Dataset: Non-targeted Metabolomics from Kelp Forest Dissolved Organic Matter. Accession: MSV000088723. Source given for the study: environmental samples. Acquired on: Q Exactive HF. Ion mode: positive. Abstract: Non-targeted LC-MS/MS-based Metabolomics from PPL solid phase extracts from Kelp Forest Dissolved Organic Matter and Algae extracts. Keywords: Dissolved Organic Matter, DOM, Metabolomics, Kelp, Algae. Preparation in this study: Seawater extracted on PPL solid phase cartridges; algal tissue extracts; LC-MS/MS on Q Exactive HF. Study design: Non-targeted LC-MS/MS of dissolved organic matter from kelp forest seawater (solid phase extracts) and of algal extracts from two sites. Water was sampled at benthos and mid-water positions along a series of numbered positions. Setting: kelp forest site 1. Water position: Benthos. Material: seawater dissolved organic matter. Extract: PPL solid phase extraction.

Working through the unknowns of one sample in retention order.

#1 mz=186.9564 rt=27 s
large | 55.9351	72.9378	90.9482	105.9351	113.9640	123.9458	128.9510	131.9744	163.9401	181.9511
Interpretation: Likely inorganic or metal-containing ion. Estimated probability 0.80.

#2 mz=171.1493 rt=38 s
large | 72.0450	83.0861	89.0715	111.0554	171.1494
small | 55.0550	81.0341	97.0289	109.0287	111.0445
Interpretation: Likely formula C9H18N2O ([M+H]+, ion C9H19N2O+). Estimated probability 0.88.
Peak formulas, by exact mass: 55.0550 C4H7+ (loss of C5H12N2O); 72.0450 C3H6NO+ (loss of C6H13N); 81.0341 C5H5O+ (loss of C4H14N2); 83.0861 C6H11+ (loss of C3H8N2O); 89.0715 C3H9N2O+ (loss of C6H10); 171.1494 C9H19N2O+ precursor
Chance of each structure for C9H18N2O [M+H]+: 3-Cyclohexyl-1,1-dimethylurea, CN(C)C(=O)NC1CCCCC1 (0.14); other (0.86)

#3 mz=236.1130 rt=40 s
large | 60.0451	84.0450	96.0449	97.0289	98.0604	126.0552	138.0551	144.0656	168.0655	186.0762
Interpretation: Likely Methyl 2-acetamido-2-deoxy-glucopyranoside, COC1OC(CO)C(O)C(O)C1NC(C)=O or a close isomer (C9H17NO6, [M+H]+). Estimated probability 0.84.
Peak formulas, by exact mass: 60.0451 C2H6NO+ (loss of C7H12O5); 84.0450 C4H6NO+ (loss of C5H12O5); 96.0449 C5H6NO+ (loss of C4H12O5); 97.0289 C5H5O2+ (loss of C4H13NO4); 98.0604 C5H8NO+ (loss of C4H10O5); 126.0552 C6H8NO2+ (loss of C3H10O4); 138.0551 C7H8NO2+ (loss of C2H10O4); 144.0656 C6H10NO3+ (loss of C3H8O3); 168.0655 C8H10NO3+ (loss of CH8O3); 186.0762 C8H12NO4+ (loss of CH6O2)
Chance of each structure for C9H17NO6 [M+H]+: Methyl 2-acetamido-2-deoxy-glucopyranoside, COC1OC(CO)C(O)C(O)C1NC(C)=O (0.30); COC1OC(CO)C(O)C(NC(C)=O)C1O (0.04); COC1OC(C(O)CO)C(O)C1NC(C)=O (0.03); other (0.63)

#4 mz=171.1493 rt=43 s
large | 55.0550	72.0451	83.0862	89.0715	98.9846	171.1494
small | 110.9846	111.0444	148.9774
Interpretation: Likely formula C9H18N2O ([M+H]+, ion C9H19N2O+). Estimated probability 0.89.
Peak formulas, by exact mass: 55.0550 C4H7+ (loss of C5H12N2O); 72.0451 C3H6NO+ (loss of C6H13N); 83.0862 C6H11+ (loss of C3H8N2O); 89.0715 C3H9N2O+ (loss of C6H10); 171.1494 C9H19N2O+ precursor
Chance of each structure for C9H18N2O [M+H]+: 3-Cyclohexyl-1,1-dimethylurea, CN(C)C(=O)NC1CCCCC1 (0.14); other (0.86)

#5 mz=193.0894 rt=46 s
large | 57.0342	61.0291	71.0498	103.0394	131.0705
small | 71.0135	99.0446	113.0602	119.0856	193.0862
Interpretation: Likely formula C8H17O3S ([M]+, ion C8H17O3S+). Estimated probability 0.86.
Peak formulas, by exact mass: 57.0342 C3H5O+ (loss of C5H12O2S); 61.0291 C2H5O2+ (loss of C6H12OS); 71.0135 C3H3O2+ (loss of C5H14OS); 71.0498 C4H7O+ (loss of C4H10O2S); 99.0446 C5H7O2+ (loss of C3H10OS); 103.0394 C4H7O3+ (loss of C4H10S); 113.0602 C6H9O2+ (loss of C2H8OS); 131.0705 C6H11O3+ (loss of C2H6S)
Chance of each structure for C8H17O3S [M]+: COC(=O)CC(O)CC[S+](C)C (in silico) (0.19); other (0.81)

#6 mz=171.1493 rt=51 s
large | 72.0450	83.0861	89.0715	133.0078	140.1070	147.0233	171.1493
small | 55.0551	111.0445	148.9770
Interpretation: [M+H]+ of C9H18N2O; best candidate, uncertain: 3-Cyclohexyl-1,1-dimethylurea, CN(C)C(=O)NC1CCCCC1. Estimated probability 0.62.
Peak formulas, by exact mass: 55.0551 C4H7+ (loss of C5H12N2O); 72.0450 C3H6NO+ (loss of C6H13N); 83.0861 C6H11+ (loss of C3H8N2O); 89.0715 C3H9N2O+ (loss of C6H10); 140.1070 C8H14NO+ (loss of CH5N); 171.1493 C9H19N2O+ precursor
Chance of each structure for C9H18N2O [M+H]+: 3-Cyclohexyl-1,1-dimethylurea, CN(C)C(=O)NC1CCCCC1 (0.62); other (0.38)

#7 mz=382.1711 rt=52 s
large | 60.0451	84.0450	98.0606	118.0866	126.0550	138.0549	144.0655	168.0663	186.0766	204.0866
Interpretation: [M+H]+ of C15H27NO10; a weak lead is alpha-Fucp-(1->3)-GlcpNAcOMe, COC1OC(CO)C(O)C(OC2OC(C)C(O)C(O)C2O)C1NC(C)=O or something close to it. Estimated probability 0.50.
Peak formulas, by exact mass: 60.0451 C2H6NO+; 84.0450 C4H6NO+; 98.0606 C5H8NO+; 118.0866 C5H12NO2+; 126.0550 C6H8NO2+; 138.0549 C7H8NO2+; 144.0655 C6H10NO3+; 168.0663 C8H10NO3+; 186.0766 C8H12NO4+ (loss of C7H16O6); 204.0866 C8H14NO5+ (loss of C7H14O5)

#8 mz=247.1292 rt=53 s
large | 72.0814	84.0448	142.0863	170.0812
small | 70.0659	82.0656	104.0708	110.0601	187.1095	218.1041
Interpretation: Ion formula probably C10H19N2O5+. Estimated probability 0.57.
Peak formulas, by exact mass: 70.0659 C4H8N+ (loss of C6H11NO5); 72.0814 C4H10N+ (loss of C6H9NO5); 82.0656 C5H8N+ (loss of C5H11NO5); 84.0448 C4H6NO+ (loss of C6H13NO4); 104.0708 C4H10NO2+ (loss of C6H9NO3); 110.0601 C6H8NO+ (loss of C4H11NO4); 142.0863 C7H12NO2+ (loss of C3H7NO3); 170.0812 C8H12NO3+ (loss of C2H7NO2)

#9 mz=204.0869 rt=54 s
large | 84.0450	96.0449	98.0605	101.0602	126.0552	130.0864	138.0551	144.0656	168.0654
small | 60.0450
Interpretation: Likely N-acetylglucosamine, CC(=O)NC1C(O)OC(CO)C(O)C1O or a close isomer (C8H15NO6, [M+H-H2O]+). Estimated probability 0.76.
Peak formulas, by exact mass: 60.0450 C2H6NO+ (loss of C6H8O4); 84.0450 C4H6NO+ (loss of C4H8O4); 96.0449 C5H6NO+ (loss of C3H8O4); 98.0605 C5H8NO+ (loss of C3H6O4); 101.0602 C5H9O2+ (loss of C3H5NO3); 126.0552 C6H8NO2+ (loss of C2H6O3); 130.0864 C6H12NO2+ (loss of C2H2O3); 138.0551 C7H8NO2+ (loss of CH6O3); 144.0656 C6H10NO3+ (loss of C2H4O2); 168.0654 C8H10NO3+ (loss of 2 H2O)
Chance of each structure for C8H15NO6 [M+H-H2O]+: N-acetylglucosamine, CC(=O)NC1C(O)OC(CO)C(O)C1O (0.44); N-Acetyl-D-Mannosamine, CC(=O)NC(C=O)C(O)C(O)C(O)CO (0.05); other (0.51)

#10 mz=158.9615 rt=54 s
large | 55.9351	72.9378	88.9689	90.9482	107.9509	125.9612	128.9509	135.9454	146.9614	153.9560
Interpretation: Likely inorganic or metal-containing ion. Estimated probability 0.80.

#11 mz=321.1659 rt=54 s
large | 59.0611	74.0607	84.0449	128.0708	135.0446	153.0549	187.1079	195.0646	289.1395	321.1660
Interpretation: Likely formula C13H24N2O7 ([M+H]+, ion C13H25N2O7+). This scan alone may not settle the call. Estimated probability 0.81.
Peak formulas, by exact mass: 59.0611 C2H7N2+; 74.0607 C3H8NO+; 84.0449 C4H6NO+; 128.0708 C6H10NO2+ (loss of C7H15NO5); 135.0446 C8H7O2+ (loss of C5H18N2O5); 153.0549 C8H9O3+ (loss of C5H16N2O4); 187.1079 C8H15N2O3+ (loss of C5H10O4); 195.0646 C10H11O4+ (loss of C3H14N2O3); 289.1395 C12H21N2O6+ (loss of CH4O); 321.1660 C13H25N2O7+ precursor

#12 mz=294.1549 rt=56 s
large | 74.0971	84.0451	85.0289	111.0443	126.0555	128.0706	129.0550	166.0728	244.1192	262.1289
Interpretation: Ion formula probably C12H24NO7+. Estimated probability 0.57.
Peak formulas, by exact mass: 74.0971 C4H12N+; 84.0451 C4H6NO+; 85.0289 C4H5O2+; 111.0443 C6H7O2+ (loss of C6H17NO5); 126.0555 C6H8NO2+ (loss of C6H16O5); 128.0706 C6H10NO2+ (loss of C6H14O5); 129.0550 C6H9O3+ (loss of C6H15NO4); 244.1192 C11H18NO5+ (loss of CH6O2); 262.1289 C11H20NO6+ (loss of CH4O)
Chance of each structure for C12H23NO7 [M+H]+: COC1OC(C)C(NC(=O)C(O)CCO)C(O)C1OC (0.20); COC1OC(CO)C(O)C(O)C1CC1NCC(O)C1O (0.14); COC1OC(C)C(NC(=O)C(O)CCO)C(OC)C1O (0.05); other (0.61)

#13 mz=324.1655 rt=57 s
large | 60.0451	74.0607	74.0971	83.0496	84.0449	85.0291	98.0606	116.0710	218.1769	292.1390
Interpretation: Likely formula C13H25NO8 ([M+H]+, ion C13H26NO8+). Estimated probability 0.74.
Peak formulas, by exact mass: 60.0451 C2H6NO+; 74.0607 C3H8NO+; 74.0971 C4H12N+; 83.0496 C5H7O+; 84.0449 C4H6NO+; 85.0291 C4H5O2+; 98.0606 C5H8NO+; 116.0710 C5H10NO2+; 292.1390 C12H22NO7+ (loss of CH4O)

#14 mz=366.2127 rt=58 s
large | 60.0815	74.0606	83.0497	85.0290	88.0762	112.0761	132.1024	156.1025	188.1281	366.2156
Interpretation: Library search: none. Candidate ion formulas, none certain: C16H32NO8+, score 0.77. Under C16H32NO8+: fragment formulas: 188.1281 C9H18NO3+, 156.1025 C8H14NO2+, 85.0290 C4H5O2+, 83.0497 C5H7O+.

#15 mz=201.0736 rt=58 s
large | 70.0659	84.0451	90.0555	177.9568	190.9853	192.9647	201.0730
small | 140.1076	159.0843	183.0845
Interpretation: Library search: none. Formula: undetermined. By mass alone: 90.0555 C3H8NO2+.

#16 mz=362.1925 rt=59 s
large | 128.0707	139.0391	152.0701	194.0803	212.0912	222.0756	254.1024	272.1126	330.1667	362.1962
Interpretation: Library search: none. Formula: undetermined. Precursor loses CH4O to 330.1667. By mass alone: 139.0391 C7H7O3+, 128.0707 C6H10NO2+.

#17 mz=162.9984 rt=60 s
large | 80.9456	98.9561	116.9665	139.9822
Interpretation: Likely inorganic or metal-containing ion. Estimated probability 0.80.

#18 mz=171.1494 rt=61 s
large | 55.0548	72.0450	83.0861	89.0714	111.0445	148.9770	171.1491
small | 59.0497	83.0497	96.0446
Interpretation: Likely formula C9H18N2O ([M+H]+, ion C9H19N2O+). Estimated probability 0.88.
Peak formulas, by exact mass: 55.0548 C4H7+ (loss of C5H12N2O); 59.0497 C3H7O+ (loss of C6H12N2); 72.0450 C3H6NO+ (loss of C6H13N); 83.0497 C5H7O+ (loss of C4H12N2); 83.0861 C6H11+ (loss of C3H8N2O); 89.0714 C3H9N2O+ (loss of C6H10); 171.1491 C9H19N2O+ precursor
Chance of each structure for C9H18N2O [M+H]+: 3-Cyclohexyl-1,1-dimethylurea, CN(C)C(=O)NC1CCCCC1 (0.14); other (0.86)

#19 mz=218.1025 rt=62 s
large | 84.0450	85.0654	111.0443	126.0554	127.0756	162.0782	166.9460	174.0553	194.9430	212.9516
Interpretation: Composition C9H16NO5+; not identified further. May be an in-source fragment. Estimated probability 0.97.
Peak formulas, by exact mass: 84.0450 C4H6NO+ (loss of C5H10O4); 85.0654 C5H9O+ (loss of C4H7NO4); 111.0443 C6H7O2+ (loss of C3H9NO3); 126.0554 C6H8NO2+ (loss of C3H8O3); 127.0756 C7H11O2+ (loss of C2H5NO3)

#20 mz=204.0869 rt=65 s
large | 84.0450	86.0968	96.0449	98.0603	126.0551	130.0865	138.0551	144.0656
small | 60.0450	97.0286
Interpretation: Likely N-acetylglucosamine, CC(=O)NC1C(O)OC(CO)C(O)C1O or a close isomer (C8H15NO6, [M+H-H2O]+). Estimated probability 0.75.
Peak formulas, by exact mass: 60.0450 C2H6NO+ (loss of C6H8O4); 84.0450 C4H6NO+ (loss of C4H8O4); 86.0968 C5H12N+ (loss of C3H2O5); 96.0449 C5H6NO+ (loss of C3H8O4); 97.0286 C5H5O2+ (loss of C3H9NO3); 98.0603 C5H8NO+ (loss of C3H6O4); 126.0551 C6H8NO2+ (loss of C2H6O3); 130.0865 C6H12NO2+ (loss of C2H2O3); 138.0551 C7H8NO2+ (loss of CH6O3); 144.0656 C6H10NO3+ (loss of C2H4O2)
Chance of each structure for C8H15NO6 [M+H-H2O]+: N-acetylglucosamine, CC(=O)NC1C(O)OC(CO)C(O)C1O (0.44); N-Acetyl-D-Mannosamine, CC(=O)NC(C=O)C(O)C(O)C(O)CO (0.05); other (0.51)

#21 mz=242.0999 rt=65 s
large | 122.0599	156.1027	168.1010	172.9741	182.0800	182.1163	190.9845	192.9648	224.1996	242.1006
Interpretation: Composition C9H17NNaO5+; not identified further. This ion alone may not settle the call.

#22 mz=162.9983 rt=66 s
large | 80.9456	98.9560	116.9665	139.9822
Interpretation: Likely inorganic or metal-containing ion. Estimated probability 0.80.

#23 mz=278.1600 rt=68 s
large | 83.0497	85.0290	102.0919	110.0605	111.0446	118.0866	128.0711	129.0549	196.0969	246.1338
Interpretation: Ion formula probably C12H24NO6+. Estimated probability 0.76.
Peak formulas, by exact mass: 83.0497 C5H7O+ (loss of C7H17NO5); 85.0290 C4H5O2+ (loss of C8H19NO4); 102.0919 C5H12NO+ (loss of C7H12O5); 110.0605 C6H8NO+ (loss of C6H16O5); 111.0446 C6H7O2+ (loss of C6H17NO4); 118.0866 C5H12NO2+ (loss of C7H12O4); 128.0711 C6H10NO2+ (loss of C6H14O4); 129.0549 C6H9O3+ (loss of C6H15NO3); 196.0969 C10H14NO3+ (loss of C2H10O3); 246.1338 C11H20NO5+ (loss of CH4O)

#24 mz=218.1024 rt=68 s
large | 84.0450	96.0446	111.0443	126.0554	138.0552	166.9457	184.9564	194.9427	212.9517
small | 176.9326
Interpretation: Composition C9H16NO5+; not identified further.

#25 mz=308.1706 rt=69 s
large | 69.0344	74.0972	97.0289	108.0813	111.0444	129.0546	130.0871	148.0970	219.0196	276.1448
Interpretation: Ion formula probably C13H26NO7+. Estimated probability 0.57.
Peak formulas, by exact mass: 69.0344 C4H5O+; 74.0972 C4H12N+; 97.0289 C5H5O2+; 108.0813 C7H10N+; 111.0444 C6H7O2+ (loss of C7H19NO5); 129.0546 C6H9O3+ (loss of C7H17NO4); 130.0871 C6H12NO2+ (loss of C7H14O5); 148.0970 C6H14NO3+ (loss of C7H12O4); 276.1448 C12H22NO6+ (loss of CH4O)

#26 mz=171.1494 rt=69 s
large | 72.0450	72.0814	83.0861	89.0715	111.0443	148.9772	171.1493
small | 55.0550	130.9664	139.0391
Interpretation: Likely formula C9H18N2O ([M+H]+, ion C9H19N2O+). Estimated probability 0.88.
Peak formulas, by exact mass: 55.0550 C4H7+ (loss of C5H12N2O); 72.0450 C3H6NO+ (loss of C6H13N); 72.0814 C4H10N+ (loss of C5H9NO); 83.0861 C6H11+ (loss of C3H8N2O); 89.0715 C3H9N2O+ (loss of C6H10); 171.1493 C9H19N2O+ precursor
Chance of each structure for C9H18N2O [M+H]+: 3-Cyclohexyl-1,1-dimethylurea, CN(C)C(=O)NC1CCCCC1 (0.14); other (0.86)

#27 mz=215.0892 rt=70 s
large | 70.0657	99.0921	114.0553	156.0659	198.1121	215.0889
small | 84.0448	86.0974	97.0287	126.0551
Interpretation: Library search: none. Formula: undetermined. By mass alone: 156.0659 C7H10NO3+, 99.0921 C5H11N2+, 84.0448 C4H6NO+, 70.0657 C4H8N+.

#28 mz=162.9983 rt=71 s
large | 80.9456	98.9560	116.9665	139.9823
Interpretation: Likely inorganic or metal-containing ion. Estimated probability 0.80.

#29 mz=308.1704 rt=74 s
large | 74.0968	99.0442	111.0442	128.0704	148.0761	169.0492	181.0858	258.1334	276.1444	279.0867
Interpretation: Ion formula probably C13H26NO7+. Estimated probability 0.80.
Peak formulas, by exact mass: 74.0968 C4H12N+; 99.0442 C5H7O2+; 111.0442 C6H7O2+ (loss of C7H19NO5); 128.0704 C6H10NO2+ (loss of C7H16O5); 148.0761 C9H10NO+ (loss of C4H16O6); 169.0492 C8H9O4+ (loss of C5H17NO3); 181.0858 C10H13O3+ (loss of C3H13NO4); 258.1334 C12H20NO5+ (loss of CH6O2); 276.1444 C12H22NO6+ (loss of CH4O)

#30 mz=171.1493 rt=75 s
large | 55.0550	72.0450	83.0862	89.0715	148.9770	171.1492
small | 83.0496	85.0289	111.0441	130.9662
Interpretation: Likely formula C9H18N2O ([M+H]+, ion C9H19N2O+). Estimated probability 0.88.
Peak formulas, by exact mass: 55.0550 C4H7+ (loss of C5H12N2O); 72.0450 C3H6NO+ (loss of C6H13N); 83.0496 C5H7O+ (loss of C4H12N2); 83.0862 C6H11+ (loss of C3H8N2O); 89.0715 C3H9N2O+ (loss of C6H10); 171.1492 C9H19N2O+ precursor
Chance of each structure for C9H18N2O [M+H]+: 3-Cyclohexyl-1,1-dimethylurea, CN(C)C(=O)NC1CCCCC1 (0.14); other (0.86)

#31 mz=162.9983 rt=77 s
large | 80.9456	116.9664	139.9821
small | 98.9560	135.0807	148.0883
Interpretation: Likely inorganic or metal-containing ion. Estimated probability 0.80.

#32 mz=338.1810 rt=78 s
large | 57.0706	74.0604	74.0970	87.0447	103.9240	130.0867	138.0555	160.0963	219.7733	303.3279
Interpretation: Likely formula C14H27NO8 ([M+H]+, ion C14H28NO8+). This scan alone may not settle the call. Estimated probability 0.82.
Peak formulas, by exact mass: 57.0706 C4H9+; 74.0604 C3H8NO+; 74.0970 C4H12N+; 87.0447 C4H7O2+; 130.0867 C6H12NO2+; 138.0555 C7H8NO2+; 160.0963 C7H14NO3+ (loss of C7H14O5)

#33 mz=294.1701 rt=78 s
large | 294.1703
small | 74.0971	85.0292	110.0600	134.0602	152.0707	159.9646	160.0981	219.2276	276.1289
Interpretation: Ion formula probably C16H24NO4+. Estimated probability 0.55.
Peak formulas, by exact mass: 74.0971 C4H12N+; 85.0292 C4H5O2+; 110.0600 C6H8NO+ (loss of C10H16O3); 134.0602 C8H8NO+ (loss of C8H16O3); 152.0707 C8H10NO2+ (loss of C8H14O2); 160.0981 C7H14NO3+ (loss of C9H10O); 294.1703 C16H24NO4+ precursor

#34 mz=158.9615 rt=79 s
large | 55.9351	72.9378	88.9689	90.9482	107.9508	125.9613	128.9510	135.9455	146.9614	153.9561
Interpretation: Likely inorganic or metal-containing ion. Estimated probability 0.80.
